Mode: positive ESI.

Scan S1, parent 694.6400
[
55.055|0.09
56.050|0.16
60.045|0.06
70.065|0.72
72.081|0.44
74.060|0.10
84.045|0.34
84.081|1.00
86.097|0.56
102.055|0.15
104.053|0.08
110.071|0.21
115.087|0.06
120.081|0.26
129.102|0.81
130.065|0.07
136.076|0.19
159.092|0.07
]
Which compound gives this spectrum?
Fragments with one fitting formula: 159.092 C10H11N2+, 136.076 C8H10NO+, 130.065 C9H8N+, 129.102 C6H13N2O+, 120.081 C8H10N+, 115.087 C5H11N2O+, 110.071 C5H8N3+, 102.055 C4H8NO2+, 86.097 C5H12N+, 84.081 C5H10N+, 84.045 C4H6NO+, 74.060 C3H8NO+, 72.081 C4H10N+, 70.065 C4H8N+, 60.045 C2H6NO+, 56.050 C3H6N+, 55.055 C4H7+. Possible markers: 136.076 (tyrosine immonium), 120.081 (phenylalanine immonium), 110.071 (histidine immonium). Elutes at 3.9 min.

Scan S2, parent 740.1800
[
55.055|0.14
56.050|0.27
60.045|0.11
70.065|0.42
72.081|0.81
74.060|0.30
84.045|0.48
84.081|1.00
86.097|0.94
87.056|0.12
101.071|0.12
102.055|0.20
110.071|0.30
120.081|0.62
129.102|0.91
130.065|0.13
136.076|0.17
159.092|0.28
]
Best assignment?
Fragments with one fitting formula: 159.092 C10H11N2+, 136.076 C8H10NO+, 130.065 C9H8N+, 129.102 C6H13N2O+, 120.081 C8H10N+, 110.071 C5H8N3+, 102.055 C4H8NO2+, 101.071 C4H9N2O+, 87.056 C3H7N2O+, 86.097 C5H12N+, 84.081 C5H10N+, 84.045 C4H6NO+, 74.060 C3H8NO+, 72.081 C4H10N+, 70.065 C4H8N+, 60.045 C2H6NO+, 56.050 C3H6N+, 55.055 C4H7+. Possible markers: 159.092 (tryptophan immonium), 136.076 (tyrosine immonium), 120.081 (phenylalanine immonium). Elutes at 4.0 min.

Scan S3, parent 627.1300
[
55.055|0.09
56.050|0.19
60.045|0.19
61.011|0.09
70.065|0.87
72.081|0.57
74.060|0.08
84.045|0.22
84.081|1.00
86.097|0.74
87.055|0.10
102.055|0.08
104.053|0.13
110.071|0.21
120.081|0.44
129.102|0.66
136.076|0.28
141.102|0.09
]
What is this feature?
Fragments with one fitting formula: 141.102 C7H13N2O+, 136.076 C8H10NO+, 129.102 C6H13N2O+, 120.081 C8H10N+, 110.071 C5H8N3+, 102.055 C4H8NO2+, 87.055 C3H7N2O+, 86.097 C5H12N+, 84.081 C5H10N+, 84.045 C4H6NO+, 74.060 C3H8NO+, 72.081 C4H10N+, 70.065 C4H8N+, 60.045 C2H6NO+, 56.050 C3H6N+, 55.055 C4H7+. Possible markers: 136.076 (tyrosine immonium), 120.081 (phenylalanine immonium), 110.071 (histidine immonium). Elutes at 4.3 min.

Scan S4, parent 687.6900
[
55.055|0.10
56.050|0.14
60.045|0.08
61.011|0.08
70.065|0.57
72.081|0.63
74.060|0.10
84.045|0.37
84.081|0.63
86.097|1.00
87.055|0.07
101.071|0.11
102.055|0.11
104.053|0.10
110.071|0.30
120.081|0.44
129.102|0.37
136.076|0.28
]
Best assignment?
Fragments with one fitting formula: 136.076 C8H10NO+, 129.102 C6H13N2O+, 120.081 C8H10N+, 110.071 C5H8N3+, 102.055 C4H8NO2+, 101.071 C4H9N2O+, 87.055 C3H7N2O+, 86.097 C5H12N+, 84.081 C5H10N+, 84.045 C4H6NO+, 74.060 C3H8NO+, 72.081 C4H10N+, 70.065 C4H8N+, 60.045 C2H6NO+, 56.050 C3H6N+, 55.055 C4H7+. Possible markers: 136.076 (tyrosine immonium), 120.081 (phenylalanine immonium), 110.071 (histidine immonium). Elutes at 4.7 min.

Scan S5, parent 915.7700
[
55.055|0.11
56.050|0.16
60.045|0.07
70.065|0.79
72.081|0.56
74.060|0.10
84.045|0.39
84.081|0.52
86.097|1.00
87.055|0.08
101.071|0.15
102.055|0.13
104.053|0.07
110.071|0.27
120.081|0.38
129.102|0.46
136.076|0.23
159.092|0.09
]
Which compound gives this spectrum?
Fragments with one fitting formula: 159.092 C10H11N2+, 136.076 C8H10NO+, 129.102 C6H13N2O+, 120.081 C8H10N+, 110.071 C5H8N3+, 102.055 C4H8NO2+, 101.071 C4H9N2O+, 87.055 C3H7N2O+, 86.097 C5H12N+, 84.081 C5H10N+, 84.045 C4H6NO+, 74.060 C3H8NO+, 72.081 C4H10N+, 70.065 C4H8N+, 60.045 C2H6NO+, 56.050 C3H6N+, 55.055 C4H7+. Possible markers: 136.076 (tyrosine immonium), 120.081 (phenylalanine immonium), 110.071 (histidine immonium). Elutes at 4.9 min.

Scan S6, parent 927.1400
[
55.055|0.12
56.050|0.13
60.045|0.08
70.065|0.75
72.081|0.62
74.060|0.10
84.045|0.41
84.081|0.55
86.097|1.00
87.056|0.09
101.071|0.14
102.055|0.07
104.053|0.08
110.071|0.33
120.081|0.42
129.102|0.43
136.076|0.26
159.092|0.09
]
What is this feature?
Fragments with one fitting formula: 159.092 C10H11N2+, 136.076 C8H10NO+, 129.102 C6H13N2O+, 120.081 C8H10N+, 110.071 C5H8N3+, 102.055 C4H8NO2+, 101.071 C4H9N2O+, 87.056 C3H7N2O+, 86.097 C5H12N+, 84.081 C5H10N+, 84.045 C4H6NO+, 74.060 C3H8NO+, 72.081 C4H10N+, 70.065 C4H8N+, 60.045 C2H6NO+, 56.050 C3H6N+, 55.055 C4H7+. Possible markers: 136.076 (tyrosine immonium), 120.081 (phenylalanine immonium), 110.071 (histidine immonium). Elutes at 4.9 min.

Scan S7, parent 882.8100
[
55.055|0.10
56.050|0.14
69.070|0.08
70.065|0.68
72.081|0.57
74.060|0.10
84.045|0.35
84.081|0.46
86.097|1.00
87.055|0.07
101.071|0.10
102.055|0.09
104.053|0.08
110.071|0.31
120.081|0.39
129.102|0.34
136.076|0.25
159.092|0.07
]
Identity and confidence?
Fragments with one fitting formula: 159.092 C10H11N2+, 136.076 C8H10NO+, 129.102 C6H13N2O+, 120.081 C8H10N+, 110.071 C5H8N3+, 102.055 C4H8NO2+, 101.071 C4H9N2O+, 87.055 C3H7N2O+, 86.097 C5H12N+, 84.081 C5H10N+, 84.045 C4H6NO+, 74.060 C3H8NO+, 72.081 C4H10N+, 70.065 C4H8N+, 69.070 C5H9+, 56.050 C3H6N+, 55.055 C4H7+. Possible markers: 136.076 (tyrosine immonium), 120.081 (phenylalanine immonium), 110.071 (histidine immonium). Elutes at 5.1 min.

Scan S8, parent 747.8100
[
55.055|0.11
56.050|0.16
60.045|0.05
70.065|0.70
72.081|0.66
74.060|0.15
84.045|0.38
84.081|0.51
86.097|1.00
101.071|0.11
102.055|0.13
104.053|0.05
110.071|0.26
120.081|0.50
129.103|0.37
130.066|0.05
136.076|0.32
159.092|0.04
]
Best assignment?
Fragments with one fitting formula: 136.076 C8H10NO+, 129.103 C6H13N2O+, 120.081 C8H10N+, 110.071 C5H8N3+, 102.055 C4H8NO2+, 101.071 C4H9N2O+, 86.097 C5H12N+, 84.081 C5H10N+, 84.045 C4H6NO+, 74.060 C3H8NO+, 72.081 C4H10N+, 70.065 C4H8N+, 60.045 C2H6NO+, 56.050 C3H6N+, 55.055 C4H7+. Possible markers: 136.076 (tyrosine immonium), 120.081 (phenylalanine immonium), 110.071 (histidine immonium). Elutes at 5.3 min.

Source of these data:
Organism or sample type: Mus musculus
Instrument: Q Exactive
Method: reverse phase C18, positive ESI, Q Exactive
Extract: methanol-water (1:1)
Project: ABX 3D Mouse Plates 1-16
